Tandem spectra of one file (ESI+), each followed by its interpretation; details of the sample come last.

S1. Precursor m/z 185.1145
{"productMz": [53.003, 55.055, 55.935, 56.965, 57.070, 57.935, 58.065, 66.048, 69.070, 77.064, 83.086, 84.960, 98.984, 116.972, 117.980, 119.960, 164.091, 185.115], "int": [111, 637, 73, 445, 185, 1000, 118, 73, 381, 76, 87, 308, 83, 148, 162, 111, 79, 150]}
By mass alone: 57.070 C4H9+. Retention time: 10.8 min.

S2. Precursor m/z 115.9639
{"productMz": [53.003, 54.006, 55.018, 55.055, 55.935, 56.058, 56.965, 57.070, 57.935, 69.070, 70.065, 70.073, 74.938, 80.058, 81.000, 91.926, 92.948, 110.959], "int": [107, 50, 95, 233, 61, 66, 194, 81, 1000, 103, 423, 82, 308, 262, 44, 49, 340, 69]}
Probably not a sample metabolite as such: nickel adduct ion, NiC2H4NO+. Retention time: 10.8 min.

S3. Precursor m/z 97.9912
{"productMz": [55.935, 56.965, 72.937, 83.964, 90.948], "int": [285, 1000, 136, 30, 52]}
Reads as inorganic or metal-containing ion. Retention time: 10.8 min.

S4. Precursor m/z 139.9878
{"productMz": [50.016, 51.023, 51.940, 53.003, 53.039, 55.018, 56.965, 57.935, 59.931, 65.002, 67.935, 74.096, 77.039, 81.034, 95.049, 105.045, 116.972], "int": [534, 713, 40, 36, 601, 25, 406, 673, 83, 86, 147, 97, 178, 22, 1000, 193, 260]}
Unknown. Retention time: 10.8 min.

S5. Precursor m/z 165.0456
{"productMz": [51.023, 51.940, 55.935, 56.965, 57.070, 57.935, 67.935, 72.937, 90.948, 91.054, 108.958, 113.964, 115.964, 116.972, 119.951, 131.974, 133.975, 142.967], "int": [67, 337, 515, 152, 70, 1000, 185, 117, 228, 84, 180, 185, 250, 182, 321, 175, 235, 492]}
By mass alone: 91.054 C7H7+, 51.023 C4H3+. Retention time: 10.8 min.

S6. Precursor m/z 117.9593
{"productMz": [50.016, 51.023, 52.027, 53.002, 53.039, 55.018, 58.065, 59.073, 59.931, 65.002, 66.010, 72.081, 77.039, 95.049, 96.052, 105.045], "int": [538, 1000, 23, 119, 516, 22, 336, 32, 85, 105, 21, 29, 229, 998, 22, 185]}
Unknown. Retention time: 10.8 min.

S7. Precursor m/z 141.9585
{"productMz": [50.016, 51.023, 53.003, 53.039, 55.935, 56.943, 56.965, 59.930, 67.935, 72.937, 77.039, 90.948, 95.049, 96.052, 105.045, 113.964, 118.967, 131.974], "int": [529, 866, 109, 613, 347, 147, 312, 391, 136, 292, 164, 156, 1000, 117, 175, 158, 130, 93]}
Probably not a sample metabolite as such: iron adduct ion, FeC3H4NO2+. Retention time: 10.8 min.

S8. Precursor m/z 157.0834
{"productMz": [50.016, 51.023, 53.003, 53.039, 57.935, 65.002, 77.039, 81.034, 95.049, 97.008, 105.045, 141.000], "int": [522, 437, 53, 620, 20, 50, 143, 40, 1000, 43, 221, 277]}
Ranked ion formulas (unconfirmed): C6H14NaO3+ (score 0.13, explains 72%). Retention time: 10.8 min.

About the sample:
Sample origin: Homo sapiens
MS platform: Q Exactive
Sample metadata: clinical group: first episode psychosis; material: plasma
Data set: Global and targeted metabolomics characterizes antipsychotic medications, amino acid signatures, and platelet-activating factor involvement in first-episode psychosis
